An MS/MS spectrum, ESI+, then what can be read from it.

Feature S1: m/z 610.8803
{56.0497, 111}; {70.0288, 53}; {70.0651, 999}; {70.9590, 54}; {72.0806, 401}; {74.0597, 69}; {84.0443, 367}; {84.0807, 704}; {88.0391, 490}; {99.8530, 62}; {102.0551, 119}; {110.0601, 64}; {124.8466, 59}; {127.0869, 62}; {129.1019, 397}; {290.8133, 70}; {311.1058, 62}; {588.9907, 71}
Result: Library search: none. Formula: undetermined. Fragments with one fitting formula: 127.0869 C6H11N2O+, 110.0601 C6H8NO+, 102.0551 C4H8NO2+, 88.0391 C3H6NO2+, 84.0807 C5H10N+, 84.0443 C4H6NO+, 74.0597 C3H8NO+, 72.0806 C4H10N+, 70.0651 C4H8N+, 70.0288 C3H4NO+, 56.0497 C3H6N+. Possible markers: 84.0807 (lysine or pipecolate immonium), 84.0443 (glutamate or glutamine fragment), 70.0651 (proline immonium). Retention time: 175 s.

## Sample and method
Source: Mus musculus
Instrument: Q Exactive
Study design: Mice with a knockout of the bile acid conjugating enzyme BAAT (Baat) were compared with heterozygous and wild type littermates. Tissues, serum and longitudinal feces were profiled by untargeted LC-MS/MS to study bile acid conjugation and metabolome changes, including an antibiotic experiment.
Extract: 70% methanol
Material: liver
Study: BAAT knockout mouse metabolome
Tags: Mouse, bile acid, BAAT
